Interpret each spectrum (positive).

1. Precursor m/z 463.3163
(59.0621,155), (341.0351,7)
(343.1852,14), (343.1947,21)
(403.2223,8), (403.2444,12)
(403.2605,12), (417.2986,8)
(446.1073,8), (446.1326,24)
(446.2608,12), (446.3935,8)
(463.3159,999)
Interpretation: Best ion formula, uncertain: C26H43N2O5+. Another ion of the same compound would help confirm this. Observed at 1.8 min.

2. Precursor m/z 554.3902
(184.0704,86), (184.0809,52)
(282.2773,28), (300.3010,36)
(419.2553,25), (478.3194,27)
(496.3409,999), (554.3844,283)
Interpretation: No formula scored well. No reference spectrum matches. Observed at 1.7 min.

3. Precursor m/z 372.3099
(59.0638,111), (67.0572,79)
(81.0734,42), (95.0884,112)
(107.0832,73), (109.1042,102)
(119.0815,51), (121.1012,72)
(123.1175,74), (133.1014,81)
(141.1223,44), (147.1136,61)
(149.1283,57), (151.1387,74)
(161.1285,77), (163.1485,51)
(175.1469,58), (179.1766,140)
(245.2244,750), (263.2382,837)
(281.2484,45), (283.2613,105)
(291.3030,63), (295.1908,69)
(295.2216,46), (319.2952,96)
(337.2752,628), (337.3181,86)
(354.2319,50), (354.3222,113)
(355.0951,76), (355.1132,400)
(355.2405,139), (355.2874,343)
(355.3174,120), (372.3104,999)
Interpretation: Best ion formula, uncertain: C19H43NNaO4+. Another ion of the same compound would help confirm this. Observed at 2.3 min.

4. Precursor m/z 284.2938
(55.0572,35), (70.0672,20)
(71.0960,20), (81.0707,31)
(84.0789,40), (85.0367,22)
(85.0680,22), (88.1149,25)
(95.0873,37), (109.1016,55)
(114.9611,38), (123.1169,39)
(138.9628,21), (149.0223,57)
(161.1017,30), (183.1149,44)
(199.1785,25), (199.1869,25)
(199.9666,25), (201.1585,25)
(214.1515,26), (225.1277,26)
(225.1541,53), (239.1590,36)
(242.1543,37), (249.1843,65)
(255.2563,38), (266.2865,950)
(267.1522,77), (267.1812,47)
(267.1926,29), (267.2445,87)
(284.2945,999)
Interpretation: Ion formula C18H38NO+; adduct and structure open. Observed at 1.6 min.

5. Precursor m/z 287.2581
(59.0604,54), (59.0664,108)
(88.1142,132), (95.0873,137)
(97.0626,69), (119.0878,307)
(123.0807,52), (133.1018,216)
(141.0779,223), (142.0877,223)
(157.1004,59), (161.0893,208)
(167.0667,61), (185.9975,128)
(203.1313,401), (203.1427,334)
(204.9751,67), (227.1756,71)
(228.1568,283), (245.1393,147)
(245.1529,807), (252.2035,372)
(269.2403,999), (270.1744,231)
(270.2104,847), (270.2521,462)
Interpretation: Small ions: 59.0604 C2H7N2+. No formula scored well. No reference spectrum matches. Observed at 1.8 min.

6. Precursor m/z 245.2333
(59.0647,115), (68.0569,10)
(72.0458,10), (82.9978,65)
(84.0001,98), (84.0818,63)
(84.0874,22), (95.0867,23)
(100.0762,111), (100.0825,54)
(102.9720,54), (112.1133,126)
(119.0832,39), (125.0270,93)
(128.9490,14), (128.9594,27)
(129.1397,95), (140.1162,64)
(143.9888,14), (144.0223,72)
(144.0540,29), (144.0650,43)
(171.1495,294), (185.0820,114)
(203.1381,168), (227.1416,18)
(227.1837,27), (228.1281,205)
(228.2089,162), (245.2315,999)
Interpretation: Small ions: 129.1397 C7H17N2+, 100.0762 C5H10NO+, 84.0818 C5H10N+. No formula scored well. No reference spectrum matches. Observed at 1.4 min.

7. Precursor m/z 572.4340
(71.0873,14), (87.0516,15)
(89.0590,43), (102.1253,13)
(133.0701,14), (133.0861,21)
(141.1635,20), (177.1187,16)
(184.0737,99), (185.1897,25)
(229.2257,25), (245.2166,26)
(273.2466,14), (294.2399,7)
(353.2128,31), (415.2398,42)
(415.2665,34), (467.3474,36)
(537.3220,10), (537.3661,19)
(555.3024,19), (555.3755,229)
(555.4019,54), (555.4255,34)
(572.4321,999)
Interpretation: Small ions: 141.1635 C10H21+, 89.0590 C4H9O2+. No formula scored well. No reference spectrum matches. Observed at 1.2 min.

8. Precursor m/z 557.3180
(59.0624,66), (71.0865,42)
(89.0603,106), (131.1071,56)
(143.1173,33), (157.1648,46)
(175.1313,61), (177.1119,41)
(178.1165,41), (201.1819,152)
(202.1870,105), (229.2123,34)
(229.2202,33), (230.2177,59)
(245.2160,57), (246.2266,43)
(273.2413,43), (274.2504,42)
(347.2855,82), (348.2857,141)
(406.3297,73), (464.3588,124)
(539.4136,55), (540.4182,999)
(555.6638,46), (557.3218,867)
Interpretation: Small ions: 131.1071 C7H15O2+, 89.0603 C4H9O2+. No formula scored well. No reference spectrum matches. Observed at 1.3 min.

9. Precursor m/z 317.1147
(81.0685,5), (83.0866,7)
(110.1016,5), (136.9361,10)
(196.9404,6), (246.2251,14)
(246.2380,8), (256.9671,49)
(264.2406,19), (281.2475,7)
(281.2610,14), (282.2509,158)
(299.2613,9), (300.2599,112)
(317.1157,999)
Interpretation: Best ion formula, uncertain: C14H22O6P+. May be an in-source fragment. Observed at 1.1 min.

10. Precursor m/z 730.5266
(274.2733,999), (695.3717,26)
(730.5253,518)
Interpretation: Best ion formula, uncertain: C44H68N5O4+. Observed at 1.1 min.
Possible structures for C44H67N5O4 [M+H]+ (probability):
  Ibrexafungerp, CC(C)C(C)C1(C)CCC2(C)C3CCC4C5(COCC4(C)C(OCC(C)(N)C(C)(C)C)C(n4ncnc4-c4ccncc4)C5)C3=CCC2(C)C1C(=O)O, p=0.50
  something else, p=0.50
Assigned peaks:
  730.5253 C44H68N5O4+ precursor
  274.2733 C16H36NO2+

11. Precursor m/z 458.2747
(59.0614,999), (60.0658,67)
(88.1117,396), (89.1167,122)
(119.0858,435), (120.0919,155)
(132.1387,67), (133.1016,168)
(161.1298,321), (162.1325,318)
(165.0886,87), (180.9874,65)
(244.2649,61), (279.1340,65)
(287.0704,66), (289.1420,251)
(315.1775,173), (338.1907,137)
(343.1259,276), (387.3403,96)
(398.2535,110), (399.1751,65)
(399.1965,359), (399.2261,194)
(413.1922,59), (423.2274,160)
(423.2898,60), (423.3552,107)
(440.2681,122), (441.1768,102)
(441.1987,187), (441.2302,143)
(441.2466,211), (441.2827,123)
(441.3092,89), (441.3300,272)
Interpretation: Neutral losses: NH3 to 441.2466, C2H4O2 to 398.2535. Small ions: 133.1016 C10H13+, 132.1387 C7H18NO+, 119.0858 C9H11+, 88.1117 C5H14N+, 59.0614 C2H7N2+. No formula scored well. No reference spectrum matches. Observed at 1.0 min.

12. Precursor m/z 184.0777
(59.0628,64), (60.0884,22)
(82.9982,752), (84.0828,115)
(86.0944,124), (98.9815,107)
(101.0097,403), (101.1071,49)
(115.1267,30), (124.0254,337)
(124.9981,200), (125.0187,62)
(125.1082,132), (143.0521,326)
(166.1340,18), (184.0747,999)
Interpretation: No formula scored well. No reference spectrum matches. Observed at 1.6 min.

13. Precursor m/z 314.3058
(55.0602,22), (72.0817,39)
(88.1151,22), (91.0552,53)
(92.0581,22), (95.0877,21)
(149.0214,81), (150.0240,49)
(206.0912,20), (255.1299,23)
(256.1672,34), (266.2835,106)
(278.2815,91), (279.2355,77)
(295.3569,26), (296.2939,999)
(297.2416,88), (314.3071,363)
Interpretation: Formula candidates: C19H40NO2+ 0.95. If right, neutral C19H39NO2, [M+H]+. Under C19H40NO2+: fragment formulas: 296.2939 C19H38NO+, 266.2835 C18H36N+, 91.0552 C7H7+. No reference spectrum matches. Observed at 1.9 min.

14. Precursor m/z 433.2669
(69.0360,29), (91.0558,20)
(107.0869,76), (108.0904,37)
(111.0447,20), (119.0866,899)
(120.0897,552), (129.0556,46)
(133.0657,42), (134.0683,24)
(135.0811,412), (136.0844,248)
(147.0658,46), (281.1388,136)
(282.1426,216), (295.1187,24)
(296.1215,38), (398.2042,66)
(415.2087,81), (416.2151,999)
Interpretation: Small ions: 135.0811 C9H11O+, 119.0866 C9H11+. No formula scored well. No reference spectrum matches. Observed at 0.8 min.

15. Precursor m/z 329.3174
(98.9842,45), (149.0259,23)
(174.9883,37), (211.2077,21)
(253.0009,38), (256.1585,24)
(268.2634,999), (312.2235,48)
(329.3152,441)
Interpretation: Tentatively N,N-dimethyl-3-(tetradecanoylamino)propan-1-amine oxide, CCCCCCCCCCCCCC(=O)NCCC[N+](C)(C)[O-] or a related isomer (C19H40N2O2, [M+H]+). Class: Fatty Acyls. Observed at 1.2 min.
Possible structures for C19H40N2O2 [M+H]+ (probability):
  N,N-dimethyl-3-(tetradecanoylamino)propan-1-amine oxide, CCCCCCCCCCCCCC(=O)NCCC[N+](C)(C)[O-], p=0.56
  something else, p=0.44
Assigned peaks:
  329.3152 C19H41N2O2+ precursor
  268.2634 C17H34NO+ (loss of C2H7NO)

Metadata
Organism: Homo sapiens
Medium: delipidated serum DMEM
Dose: 200 uM
Material: cells
Genotype: mock
Time: 24 hours
Treatment: BSA-oleic acid
Method: positive mode QTOF
Strain: HuH-7_Lok
Study: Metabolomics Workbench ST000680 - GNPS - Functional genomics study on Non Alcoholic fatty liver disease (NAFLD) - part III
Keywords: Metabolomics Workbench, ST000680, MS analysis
